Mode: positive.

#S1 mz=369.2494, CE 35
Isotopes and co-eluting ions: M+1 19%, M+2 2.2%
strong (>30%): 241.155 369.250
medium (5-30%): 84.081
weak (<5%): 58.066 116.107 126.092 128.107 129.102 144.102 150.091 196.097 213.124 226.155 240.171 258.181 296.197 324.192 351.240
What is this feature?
Tentative composition C18H33N4O4+. Eluted at 10.7 min.
Annotated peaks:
  58.066 C3H8N+
  84.081 C5H10N+
  116.107 C6H14NO+
  126.092 C7H12NO+
  128.107 C7H14NO+
  144.102 C7H14NO2+
  150.091 C9H12NO+
  196.097 C10H14NO3+ (loss of C8H19N3O)
  213.124 C10H17N2O3+ (loss of C8H16N2O)
  226.155 C11H20N3O2+ (loss of C7H13NO2)
  240.171 C12H22N3O2+ (loss of C6H11NO2)
  241.155 C12H21N2O3+ (loss of C6H12N2O)
  258.181 C12H24N3O3+ (loss of C6H9NO)
  296.197 C15H26N3O3+ (loss of C3H7NO)
  324.192 C16H26N3O4+ (loss of C2H7N)
  351.240 C18H31N4O3+ (loss of H2O)
  369.250 C18H33N4O4+ (precursor)

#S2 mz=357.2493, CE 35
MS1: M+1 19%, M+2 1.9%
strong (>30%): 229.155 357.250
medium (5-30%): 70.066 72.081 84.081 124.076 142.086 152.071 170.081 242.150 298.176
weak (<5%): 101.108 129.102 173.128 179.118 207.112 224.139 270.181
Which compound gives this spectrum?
Tentative composition C17H33N4O4+. The call may need more than this one scan. Eluted at 10.8 min.
Annotated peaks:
  70.066 C4H8N+
  72.081 C4H10N+
  84.081 C5H10N+
  101.108 C5H13N2+
  124.076 C7H10NO+
  129.102 C6H13N2O+
  142.086 C7H12NO2+
  152.071 C8H10NO2+
  170.081 C8H12NO3+ (loss of C9H21N3O)
  173.128 C8H17N2O2+ (loss of C9H16N2O2)
  179.118 C10H15N2O+ (loss of C7H18N2O3)
  224.139 C11H18N3O2+ (loss of C6H15NO2)
  229.155 C11H21N2O3+ (loss of C6H12N2O)
  242.150 C11H20N3O3+ (loss of C6H13NO)
  270.181 C13H24N3O3+ (loss of C4H9NO)
  298.176 C14H24N3O4+ (loss of C3H9N)
  357.250 C17H33N4O4+ (precursor)

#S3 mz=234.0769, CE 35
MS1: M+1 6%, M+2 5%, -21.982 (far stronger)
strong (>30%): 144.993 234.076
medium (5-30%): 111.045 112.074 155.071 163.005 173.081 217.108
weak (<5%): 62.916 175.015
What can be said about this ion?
[M+Na]+ of C7H17NO4S; best candidate, uncertain: C[N+](C)(CCO)CCCS(=O)(=O)[O-]. Eluted at 10.8 min.
Ranked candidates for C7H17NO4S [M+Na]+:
  59% C[N+](C)(CCO)CCCS(=O)(=O)[O-]
  41% something else
Annotated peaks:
  111.045 C6H7O2+ (loss of CH10NNaO2S)
  112.074 C4H11NNaO+ (loss of C3H6O3S)
  144.993 C3H6NaO3S+ (loss of C4H11NO)
  163.005 C3H8NaO4S+ (loss of C4H9N)
  234.076 C7H17NNaO4S+ (precursor)

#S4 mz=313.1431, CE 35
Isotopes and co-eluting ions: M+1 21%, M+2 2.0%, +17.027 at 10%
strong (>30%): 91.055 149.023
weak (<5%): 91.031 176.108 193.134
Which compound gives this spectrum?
[M+H]+ of C19H20O4; probably Benzyl butyl phthalate, CCCCOC(=O)c1ccccc1C(=O)OCc1ccccc1 or a near isomer. Eluted at 10.9 min.
Ranked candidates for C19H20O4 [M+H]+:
  86% Benzyl butyl phthalate, CCCCOC(=O)c1ccccc1C(=O)OCc1ccccc1
  14% something else
Annotated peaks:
  91.055 C7H7+
  149.023 C8H5O3+ (loss of C11H16O)

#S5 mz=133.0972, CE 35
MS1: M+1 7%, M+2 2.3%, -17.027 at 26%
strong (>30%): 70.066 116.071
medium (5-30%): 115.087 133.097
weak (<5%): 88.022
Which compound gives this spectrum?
Likely Ornithine, NCCCC(N)C(=O)O (C5H12N2O2, [M+H]+). Eluted at 10.9 min.
Ranked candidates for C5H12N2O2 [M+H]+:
  83% Ornithine, NCCCC(N)C(=O)O
  17% something else
Annotated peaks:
  70.066 C4H8N+ (loss of CH5NO2)
  115.087 C5H11N2O+ (loss of H2O)
  116.071 C5H10NO2+ (loss of NH3)
  133.097 C5H13N2O2+ (precursor)

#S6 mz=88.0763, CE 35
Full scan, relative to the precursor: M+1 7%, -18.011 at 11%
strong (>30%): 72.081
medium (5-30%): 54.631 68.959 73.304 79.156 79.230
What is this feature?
Composition C4H10NO+; not identified further. A better scan would help confirm this. Eluted at 11.0 min.

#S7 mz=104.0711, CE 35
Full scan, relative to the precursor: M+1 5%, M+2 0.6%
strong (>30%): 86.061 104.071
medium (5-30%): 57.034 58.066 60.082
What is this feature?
[M+H]+ of C4H9NO2; best candidate, uncertain: 3-aminoisobutanoic acid, CC(CN)C(=O)O. Eluted at 11.1 min.
Ranked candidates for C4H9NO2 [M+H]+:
  62% 3-aminoisobutanoic acid, CC(CN)C(=O)O
  38% something else
Annotated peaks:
  57.034 C3H5O+ (loss of CH5NO)
  58.066 C3H8N+ (loss of CH2O2)
  60.082 C3H10N+ (loss of CO2)
  86.061 C4H8NO+ (loss of H2O)
  104.071 C4H10NO2+ (precursor)

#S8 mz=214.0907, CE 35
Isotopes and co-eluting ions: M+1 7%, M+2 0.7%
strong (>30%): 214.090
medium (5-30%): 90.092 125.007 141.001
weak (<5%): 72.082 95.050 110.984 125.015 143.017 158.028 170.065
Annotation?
Tentative composition C7H18NO4S+. What was isolated is the M+2 isotope of that ion. Eluted at 11.1 min.

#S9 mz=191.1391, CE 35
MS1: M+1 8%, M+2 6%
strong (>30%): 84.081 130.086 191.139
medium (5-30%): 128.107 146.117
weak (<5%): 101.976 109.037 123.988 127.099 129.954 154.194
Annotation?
Likely 2-amino-6-(2-hydroxyethylamino)hexanoic acid, NC(CCCCNCCO)C(=O)O (C8H18N2O3, [M+H]+). Likely class: Carboxylic acids and derivatives. Eluted at 11.1 min.
Ranked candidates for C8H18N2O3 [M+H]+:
  74% 2-amino-6-(2-hydroxyethylamino)hexanoic acid, NC(CCCCNCCO)C(=O)O
  26% something else
Annotated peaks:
  84.081 C5H10N+ (loss of C3H9NO3)
  128.107 C7H14NO+ (loss of CH5NO2)
  130.086 C6H12NO2+ (loss of C2H7NO)
  146.117 C7H16NO2+ (loss of CH3NO)
  191.139 C8H19N2O3+ (precursor)

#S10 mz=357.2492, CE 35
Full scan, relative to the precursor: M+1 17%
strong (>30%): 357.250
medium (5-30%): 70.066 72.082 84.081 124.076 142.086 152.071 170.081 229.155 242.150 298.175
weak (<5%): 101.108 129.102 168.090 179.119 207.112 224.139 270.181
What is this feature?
Tentative composition C17H33N4O4+. The call may need more than this one scan. Eluted at 11.2 min.
Annotated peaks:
  70.066 C4H8N+
  72.082 C4H10N+
  84.081 C5H10N+
  101.108 C5H13N2+
  124.076 C7H10NO+
  129.102 C6H13N2O+
  142.086 C7H12NO2+
  152.071 C8H10NO2+
  170.081 C8H12NO3+ (loss of C9H21N3O)
  179.119 C10H15N2O+ (loss of C7H18N2O3)
  224.139 C11H18N3O2+ (loss of C6H15NO2)
  229.155 C11H21N2O3+ (loss of C6H12N2O)
  242.150 C11H20N3O3+ (loss of C6H13NO)
  270.181 C13H24N3O3+ (loss of C4H9NO)
  298.175 C14H24N3O4+ (loss of C3H9N)
  357.250 C17H33N4O4+ (precursor)

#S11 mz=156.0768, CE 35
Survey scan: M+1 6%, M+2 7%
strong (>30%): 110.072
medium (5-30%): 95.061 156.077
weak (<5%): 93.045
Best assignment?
Likely histidine, NC(Cc1c[nH]cn1)C(=O)O (C6H9N3O2, [M+H]+). Eluted at 11.2 min.
Ranked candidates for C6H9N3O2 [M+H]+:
  90% histidine, NC(Cc1c[nH]cn1)C(=O)O
  10% something else
Annotated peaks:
  95.061 C5H7N2+ (loss of CH3NO2)
  110.072 C5H8N3+ histidine immonium
  156.077 C6H10N3O2+ (precursor)

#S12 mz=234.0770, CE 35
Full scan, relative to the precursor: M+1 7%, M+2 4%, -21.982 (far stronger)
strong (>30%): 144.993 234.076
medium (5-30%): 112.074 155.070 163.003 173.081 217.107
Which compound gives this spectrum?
[M+Na]+ of C7H17NO4S; best candidate, uncertain: C[N+](C)(CCO)CCCS(=O)(=O)[O-]. Eluted at 11.2 min.
Ranked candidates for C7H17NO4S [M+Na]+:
  59% C[N+](C)(CCO)CCCS(=O)(=O)[O-]
  41% something else
Annotated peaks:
  112.074 C4H11NNaO+ (loss of C3H6O3S)
  144.993 C3H6NaO3S+ (loss of C4H11NO)
  163.003 C3H8NaO4S+ (loss of C4H9N)
  234.076 C7H17NNaO4S+ (precursor)

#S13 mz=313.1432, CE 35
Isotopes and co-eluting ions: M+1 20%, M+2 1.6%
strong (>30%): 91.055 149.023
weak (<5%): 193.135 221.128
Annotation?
[M+H]+ of C19H20O4; probably Benzyl butyl phthalate, CCCCOC(=O)c1ccccc1C(=O)OCc1ccccc1 or a near isomer. Eluted at 11.3 min.
Ranked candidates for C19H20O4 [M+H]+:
  86% Benzyl butyl phthalate, CCCCOC(=O)c1ccccc1C(=O)OCc1ccccc1
  14% something else
Annotated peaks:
  91.055 C7H7+
  149.023 C8H5O3+ (loss of C11H16O)

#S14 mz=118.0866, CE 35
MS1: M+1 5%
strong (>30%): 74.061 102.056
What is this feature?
Composition C5H12NO2+; not identified further. Eluted at 11.3 min.
Annotated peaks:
  74.061 C3H8NO+ (loss of C2H4O)
  102.056 C4H8NO2+ (loss of CH4)

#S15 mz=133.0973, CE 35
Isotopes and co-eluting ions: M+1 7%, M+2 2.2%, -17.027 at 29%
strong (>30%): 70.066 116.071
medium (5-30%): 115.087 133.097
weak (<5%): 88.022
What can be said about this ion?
Likely Ornithine, NCCCC(N)C(=O)O (C5H12N2O2, [M+H]+). Likely class: Carboxylic acids and derivatives. Eluted at 11.4 min.
Ranked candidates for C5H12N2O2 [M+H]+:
  83% Ornithine, NCCCC(N)C(=O)O
  17% something else
Annotated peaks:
  70.066 C4H8N+ (loss of CH5NO2)
  115.087 C5H11N2O+ (loss of H2O)
  116.071 C5H10NO2+ (loss of NH3)
  133.097 C5H13N2O2+ (precursor)

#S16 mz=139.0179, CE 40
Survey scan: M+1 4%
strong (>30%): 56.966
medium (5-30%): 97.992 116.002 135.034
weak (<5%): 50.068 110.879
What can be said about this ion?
Likely calcium adduct ion: CaC4H7N2O+. A better scan would help confirm this. Eluted at 11.4 min.

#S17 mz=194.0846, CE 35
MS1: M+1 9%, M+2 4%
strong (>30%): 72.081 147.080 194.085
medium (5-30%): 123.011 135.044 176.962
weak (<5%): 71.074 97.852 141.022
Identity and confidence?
Tentative composition C7H16NO3S+. Eluted at 11.4 min.
Annotated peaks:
  72.081 C4H10N+ (loss of C3H6O3S)
  123.011 C3H7O3S+ (loss of C4H9N)
  194.085 C7H16NO3S+ (precursor)

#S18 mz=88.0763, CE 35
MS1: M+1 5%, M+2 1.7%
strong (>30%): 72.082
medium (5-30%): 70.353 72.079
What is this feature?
Composition C4H10NO+; not identified further. A better scan would help confirm this. Eluted at 11.4 min.

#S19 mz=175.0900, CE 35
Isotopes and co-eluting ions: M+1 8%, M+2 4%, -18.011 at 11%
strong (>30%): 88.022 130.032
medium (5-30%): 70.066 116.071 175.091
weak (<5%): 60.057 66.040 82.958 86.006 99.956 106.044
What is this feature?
Tentative composition C7H15N2OS+. Eluted at 11.4 min.
Ranked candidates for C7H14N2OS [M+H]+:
  22% N,N-dimethylmorpholine-4-carbothioamide, CN(C)C(=S)N1CCOCC1
  78% something else
Annotated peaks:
  70.066 C4H8N+ (loss of C3H7NOS)
  86.006 C3H4NS+ (loss of C4H11NO)
  88.022 C3H6NS+ (loss of C4H9NO)
  130.032 C5H8NOS+ (loss of C2H7N)
  175.091 C7H15N2OS+ (precursor)

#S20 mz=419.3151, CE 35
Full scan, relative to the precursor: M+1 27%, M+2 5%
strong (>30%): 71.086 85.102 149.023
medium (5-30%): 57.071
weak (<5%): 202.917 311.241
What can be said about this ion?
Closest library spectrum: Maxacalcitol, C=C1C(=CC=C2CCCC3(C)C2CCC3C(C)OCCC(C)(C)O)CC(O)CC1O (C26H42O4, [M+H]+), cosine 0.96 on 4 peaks; too weak to name it. Ranked ion formulas (unconfirmed): C26H43O4+ (86% of fragment height). Assuming C26H43O4+: fragments: 149.023 C8H5O3+, 85.102 C6H13+, 71.086 C5H11+, 57.071 C4H9+. Eluted at 11.4 min.

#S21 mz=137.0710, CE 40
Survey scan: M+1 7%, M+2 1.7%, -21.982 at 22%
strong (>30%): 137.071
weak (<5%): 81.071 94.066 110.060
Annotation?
[M]+ of C7H9N2O; best candidate, uncertain: 1-Methylnicotinamide, C[n+]1cccc(C(N)=O)c1. Eluted at 11.5 min.
Ranked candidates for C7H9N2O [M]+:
  59% 1-Methylnicotinamide, C[n+]1cccc(C(N)=O)c1
  41% something else
Annotated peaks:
  81.071 C6H9+ (loss of CN2O)
  94.066 C6H8N+ (loss of HNCO)
  110.060 C6H8NO+ (loss of HCN)
  137.071 C7H9N2O+ (precursor)

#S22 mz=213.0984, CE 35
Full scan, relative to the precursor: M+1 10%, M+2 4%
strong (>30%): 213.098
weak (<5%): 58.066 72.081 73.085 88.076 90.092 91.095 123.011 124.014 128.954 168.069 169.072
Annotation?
Composition C7H18NO4S+; not identified further. What was isolated is the M+1 isotope of that ion. Eluted at 11.5 min.

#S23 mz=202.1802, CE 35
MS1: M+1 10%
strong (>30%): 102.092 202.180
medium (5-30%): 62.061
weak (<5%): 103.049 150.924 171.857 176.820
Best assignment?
Likely 4-Hydroxy-1-(2-hydroxyethyl)-2,2,6,6-tetramethylpiperidine, CC1(C)CC(O)CC(C)(C)N1CCO (C11H23NO2, [M+H]+). Eluted at 11.5 min.
Ranked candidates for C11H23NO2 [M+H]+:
  75% 4-Hydroxy-1-(2-hydroxyethyl)-2,2,6,6-tetramethylpiperidine, CC1(C)CC(O)CC(C)(C)N1CCO
  25% something else
Annotated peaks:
  62.061 C2H8NO+ (loss of C9H16O)
  102.092 C5H12NO+ (loss of C6H12O)
  202.180 C11H24NO2+ (precursor)

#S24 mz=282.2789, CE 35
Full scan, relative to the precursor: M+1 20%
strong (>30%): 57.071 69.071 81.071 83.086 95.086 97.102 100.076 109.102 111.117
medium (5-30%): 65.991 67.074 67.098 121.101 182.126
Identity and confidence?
Ion C18H36NO+, likely [M+H]+ of C18H35NO; structure open. Eluted at 11.5 min.
Annotated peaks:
  57.071 C4H9+
  69.071 C5H9+
  81.071 C6H9+
  83.086 C6H11+ (loss of C12H25NO)
  95.086 C7H11+ (loss of C11H25NO)
  97.102 C7H13+ (loss of C11H23NO)
  100.076 C5H10NO+ (loss of C13H26)
  109.102 C8H13+ (loss of C10H23NO)
  111.117 C8H15+ (loss of C10H21NO)
  121.101 C9H13+ (loss of C9H23NO)

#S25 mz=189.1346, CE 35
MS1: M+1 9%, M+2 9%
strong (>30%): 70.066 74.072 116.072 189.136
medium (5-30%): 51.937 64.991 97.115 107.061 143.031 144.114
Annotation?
[M+H]+ of C7H16N4O2; a weak lead is Targinine, CNC(=N)NCCCC(N)C(=O)O or something close to it. Eluted at 11.6 min.
Ranked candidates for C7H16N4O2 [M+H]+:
  48% Targinine, CNC(=N)NCCCC(N)C(=O)O
  52% something else
Annotated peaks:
  70.066 C4H8N+ (loss of C3H9N3O2)
  107.061 C6H7N2+ (loss of CH10N2O2)
  116.072 C5H10NO2+ (loss of C2H7N3)
  144.114 C6H14N3O+ (loss of CH3NO)
  189.136 C7H17N4O2+ (precursor)

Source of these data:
Organism: Mus musculus
Acquired on: Thermo Q Exactive Orbitrap
Health: diabetic pregnancy (hyperglycemic)
Genotype: Akita diabetic dam
Treatment: 13C-glucose infusion of dam for 3 hours
Time: embryonic day 12
Material: fetal heart
Data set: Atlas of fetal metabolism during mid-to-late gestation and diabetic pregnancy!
